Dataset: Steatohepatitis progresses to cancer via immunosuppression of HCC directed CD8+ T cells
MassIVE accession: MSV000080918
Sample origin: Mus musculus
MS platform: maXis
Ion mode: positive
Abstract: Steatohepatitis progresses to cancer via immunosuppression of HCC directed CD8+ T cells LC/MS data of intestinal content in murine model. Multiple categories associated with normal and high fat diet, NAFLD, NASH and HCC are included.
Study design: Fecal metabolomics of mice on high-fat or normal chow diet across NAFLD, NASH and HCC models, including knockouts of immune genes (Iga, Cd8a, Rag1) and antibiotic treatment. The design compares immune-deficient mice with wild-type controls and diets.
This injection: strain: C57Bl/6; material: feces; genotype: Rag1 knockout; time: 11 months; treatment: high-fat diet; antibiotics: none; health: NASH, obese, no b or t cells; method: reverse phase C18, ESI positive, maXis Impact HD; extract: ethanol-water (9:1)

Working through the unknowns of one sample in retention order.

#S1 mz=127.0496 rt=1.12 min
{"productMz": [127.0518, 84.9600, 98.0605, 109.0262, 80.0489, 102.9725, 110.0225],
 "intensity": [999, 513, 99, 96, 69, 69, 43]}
Reads as inorganic or metal-containing ion. A better scan would help confirm this. Estimated probability 0.71.

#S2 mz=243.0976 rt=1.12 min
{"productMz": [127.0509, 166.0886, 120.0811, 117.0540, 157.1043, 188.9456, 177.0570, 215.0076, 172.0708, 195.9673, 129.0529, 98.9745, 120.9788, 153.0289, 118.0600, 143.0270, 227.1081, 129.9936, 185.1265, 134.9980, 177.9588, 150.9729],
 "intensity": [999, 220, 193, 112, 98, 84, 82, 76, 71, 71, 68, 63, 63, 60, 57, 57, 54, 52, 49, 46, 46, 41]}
Ion formula probably C10H15N2O5+. A better scan would help confirm this. Estimated probability 0.84.
Ranked candidates for C10H14N2O5 [M+H]+: Thymidine, Cc1cn(C2CC(O)C(CO)O2)c(=O)[nH]c1=O: 0.14; none of these: 0.86
Peaks: 117.0540 = C5H9O3+; 120.0811 = C8H10N+; 127.0509 = C5H7N2O2+; 153.0289 = C6H5N2O3+ (loss of C4H10O2)

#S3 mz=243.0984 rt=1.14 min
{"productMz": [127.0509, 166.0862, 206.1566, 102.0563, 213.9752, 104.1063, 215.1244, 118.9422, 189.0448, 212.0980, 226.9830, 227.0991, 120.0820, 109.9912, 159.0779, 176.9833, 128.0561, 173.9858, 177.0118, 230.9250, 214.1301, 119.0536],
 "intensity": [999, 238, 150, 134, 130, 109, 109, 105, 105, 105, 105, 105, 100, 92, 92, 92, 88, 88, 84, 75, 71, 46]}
Ion formula probably C10H15N2O5+. A better scan would help confirm this. Estimated probability 0.84.
Ranked candidates for C10H14N2O5 [M+H]+: Thymidine, Cc1cn(C2CC(O)C(CO)O2)c(=O)[nH]c1=O: 0.14; none of these: 0.86
Peaks: 102.0563 = C4H8NO2+; 120.0820 = C8H10N+; 127.0509 = C5H7N2O2+; 159.0779 = C6H11N2O3+ (loss of C4H4O2); 166.0862 = C9H12NO2+ (loss of CH3NO3)

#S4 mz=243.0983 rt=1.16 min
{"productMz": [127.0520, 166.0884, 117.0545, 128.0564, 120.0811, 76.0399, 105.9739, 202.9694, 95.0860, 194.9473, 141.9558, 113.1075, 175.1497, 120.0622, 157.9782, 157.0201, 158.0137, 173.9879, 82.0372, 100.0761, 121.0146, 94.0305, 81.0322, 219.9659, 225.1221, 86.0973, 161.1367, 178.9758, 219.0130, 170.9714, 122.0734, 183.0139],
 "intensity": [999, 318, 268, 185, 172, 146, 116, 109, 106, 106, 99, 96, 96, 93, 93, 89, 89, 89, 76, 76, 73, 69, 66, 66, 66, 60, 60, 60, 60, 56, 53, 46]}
Ion formula probably C10H15N2O5+. Much of the strong signal is not assigned to this ion.

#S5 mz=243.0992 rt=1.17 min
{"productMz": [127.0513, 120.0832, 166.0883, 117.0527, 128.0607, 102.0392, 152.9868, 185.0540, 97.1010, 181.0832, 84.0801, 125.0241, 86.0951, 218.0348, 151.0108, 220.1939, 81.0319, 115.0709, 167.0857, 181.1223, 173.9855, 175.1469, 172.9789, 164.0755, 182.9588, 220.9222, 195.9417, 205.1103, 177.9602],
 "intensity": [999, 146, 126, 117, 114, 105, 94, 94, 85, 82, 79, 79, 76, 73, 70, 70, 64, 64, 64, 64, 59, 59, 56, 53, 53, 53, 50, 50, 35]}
Ion formula probably C10H15N2O5+. Estimated probability 0.68.
Ranked candidates for C10H14N2O5 [M+H]+: Thymidine, Cc1cn(C2CC(O)C(CO)O2)c(=O)[nH]c1=O: 0.26; none of these: 0.74
Peaks: 81.0319 = C5H5O+; 84.0801 = C5H10N+; 86.0951 = C5H12N+; 97.1010 = C7H13+; 125.0241 = C6H5O3+; 127.0513 = C5H7N2O2+; 185.0540 = C7H9N2O4+ (loss of C3H6O)

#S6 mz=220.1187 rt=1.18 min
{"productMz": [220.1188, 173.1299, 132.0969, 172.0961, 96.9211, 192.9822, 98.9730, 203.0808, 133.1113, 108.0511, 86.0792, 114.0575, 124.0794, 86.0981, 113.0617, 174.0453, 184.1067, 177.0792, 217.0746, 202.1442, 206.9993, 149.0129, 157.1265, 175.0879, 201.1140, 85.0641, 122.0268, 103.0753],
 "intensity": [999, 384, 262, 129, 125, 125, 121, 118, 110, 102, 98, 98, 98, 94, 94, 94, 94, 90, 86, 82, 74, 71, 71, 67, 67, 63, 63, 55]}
Ion formula probably C9H18NO5+. A better scan would help confirm this.

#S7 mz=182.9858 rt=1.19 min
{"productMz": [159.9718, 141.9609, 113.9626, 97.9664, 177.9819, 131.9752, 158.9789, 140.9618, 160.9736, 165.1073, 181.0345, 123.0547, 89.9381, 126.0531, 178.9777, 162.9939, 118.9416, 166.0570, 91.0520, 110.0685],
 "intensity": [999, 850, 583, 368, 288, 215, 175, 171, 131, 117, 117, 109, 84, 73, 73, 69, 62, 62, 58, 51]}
Reads as inorganic or metal-containing ion. Estimated probability 0.80.

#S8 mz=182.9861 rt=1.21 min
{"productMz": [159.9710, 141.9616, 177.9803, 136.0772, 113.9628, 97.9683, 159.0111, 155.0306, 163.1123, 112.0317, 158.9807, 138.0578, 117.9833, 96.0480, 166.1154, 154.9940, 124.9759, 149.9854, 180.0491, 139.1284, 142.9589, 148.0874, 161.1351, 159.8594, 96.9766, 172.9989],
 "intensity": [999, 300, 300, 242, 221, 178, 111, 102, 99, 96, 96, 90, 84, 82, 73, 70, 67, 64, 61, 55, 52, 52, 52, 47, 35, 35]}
Reads as inorganic or metal-containing ion. A better scan would help confirm this. Estimated probability 0.78.

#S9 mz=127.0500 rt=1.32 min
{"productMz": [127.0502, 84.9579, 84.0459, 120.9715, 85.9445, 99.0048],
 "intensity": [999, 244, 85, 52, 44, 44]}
Composition C5H7N2O2+; not identified further. A better scan would help confirm this.

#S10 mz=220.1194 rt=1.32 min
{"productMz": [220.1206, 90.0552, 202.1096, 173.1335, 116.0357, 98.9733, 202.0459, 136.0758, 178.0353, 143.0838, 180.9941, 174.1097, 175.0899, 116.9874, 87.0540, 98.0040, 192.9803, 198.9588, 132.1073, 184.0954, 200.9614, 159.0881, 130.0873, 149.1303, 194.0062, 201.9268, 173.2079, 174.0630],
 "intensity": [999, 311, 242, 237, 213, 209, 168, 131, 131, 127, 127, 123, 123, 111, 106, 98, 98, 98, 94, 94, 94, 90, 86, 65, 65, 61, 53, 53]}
Mass differences fit H2O to 202.1096. Low-mass fragments fit 90.0552 C3H8NO2+, 87.0540 C3H7N2O+. No formula scored well. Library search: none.

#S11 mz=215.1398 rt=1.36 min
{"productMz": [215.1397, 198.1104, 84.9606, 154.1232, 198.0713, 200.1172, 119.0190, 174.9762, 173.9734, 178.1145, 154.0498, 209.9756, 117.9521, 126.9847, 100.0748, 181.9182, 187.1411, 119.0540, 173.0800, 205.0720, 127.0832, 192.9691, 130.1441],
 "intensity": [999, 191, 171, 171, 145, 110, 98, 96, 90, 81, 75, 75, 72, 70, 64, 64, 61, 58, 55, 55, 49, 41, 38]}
Ion formula probably C10H19N2O3+. A better scan would help confirm this.

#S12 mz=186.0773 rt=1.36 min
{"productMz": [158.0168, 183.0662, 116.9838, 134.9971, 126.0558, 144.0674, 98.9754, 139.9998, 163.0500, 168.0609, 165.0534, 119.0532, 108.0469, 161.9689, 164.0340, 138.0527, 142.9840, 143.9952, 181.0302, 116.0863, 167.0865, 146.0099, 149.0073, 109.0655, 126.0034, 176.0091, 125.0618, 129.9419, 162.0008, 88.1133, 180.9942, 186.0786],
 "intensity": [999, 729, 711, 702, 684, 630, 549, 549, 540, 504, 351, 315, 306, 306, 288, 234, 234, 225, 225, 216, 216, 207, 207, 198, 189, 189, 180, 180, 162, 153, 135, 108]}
Ion formula probably C8H12NO4+. A better scan would help confirm this. Much of the strong signal is not assigned to this ion.

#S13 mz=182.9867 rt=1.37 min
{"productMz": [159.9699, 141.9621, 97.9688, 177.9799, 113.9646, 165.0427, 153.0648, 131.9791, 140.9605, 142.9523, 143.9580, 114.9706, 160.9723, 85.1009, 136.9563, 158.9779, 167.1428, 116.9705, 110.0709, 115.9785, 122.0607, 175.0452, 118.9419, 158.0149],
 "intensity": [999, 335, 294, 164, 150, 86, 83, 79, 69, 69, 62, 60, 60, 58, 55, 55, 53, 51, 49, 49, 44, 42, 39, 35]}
Reads as inorganic or metal-containing ion. Estimated probability 0.80.

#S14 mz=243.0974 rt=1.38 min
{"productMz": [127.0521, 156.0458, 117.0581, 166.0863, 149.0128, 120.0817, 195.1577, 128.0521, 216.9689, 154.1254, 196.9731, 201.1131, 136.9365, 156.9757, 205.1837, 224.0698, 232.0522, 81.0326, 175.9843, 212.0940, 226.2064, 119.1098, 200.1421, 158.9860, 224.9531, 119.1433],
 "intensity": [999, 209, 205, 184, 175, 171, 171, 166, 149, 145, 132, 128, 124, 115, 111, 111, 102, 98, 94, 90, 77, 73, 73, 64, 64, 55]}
Ion formula probably C10H15N2O5+. Much of the strong signal is not assigned to this ion.

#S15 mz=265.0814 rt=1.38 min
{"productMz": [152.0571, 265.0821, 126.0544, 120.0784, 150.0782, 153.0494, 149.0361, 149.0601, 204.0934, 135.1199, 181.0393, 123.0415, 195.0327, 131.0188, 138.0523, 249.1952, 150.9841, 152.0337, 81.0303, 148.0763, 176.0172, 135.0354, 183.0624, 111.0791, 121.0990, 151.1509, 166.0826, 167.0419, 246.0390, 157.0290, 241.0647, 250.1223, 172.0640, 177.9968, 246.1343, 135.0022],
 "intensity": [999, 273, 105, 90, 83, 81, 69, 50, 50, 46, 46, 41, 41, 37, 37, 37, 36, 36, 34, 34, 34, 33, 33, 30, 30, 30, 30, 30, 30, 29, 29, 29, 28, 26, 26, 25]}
Ion formula probably C10H14N2NaO5+. This ion alone may not settle the call. Estimated probability 0.71.
Peaks: 120.0784 = C6H11NNa+; 126.0544 = C6H8NO2+; 149.0361 = C7H5N2O2+; 149.0601 = C9H9O2+; 153.0494 = C3H9N2O5+; 265.0821 = C10H14N2NaO5+ precursor

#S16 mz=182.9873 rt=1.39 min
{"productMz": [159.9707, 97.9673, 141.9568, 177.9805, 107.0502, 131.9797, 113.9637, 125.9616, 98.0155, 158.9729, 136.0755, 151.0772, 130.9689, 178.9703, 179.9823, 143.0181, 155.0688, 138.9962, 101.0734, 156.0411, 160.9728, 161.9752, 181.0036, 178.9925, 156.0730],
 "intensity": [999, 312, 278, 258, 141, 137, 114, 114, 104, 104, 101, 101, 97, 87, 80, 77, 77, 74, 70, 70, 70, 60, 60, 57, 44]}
Reads as inorganic or metal-containing ion. A better scan would help confirm this. Estimated probability 0.74.
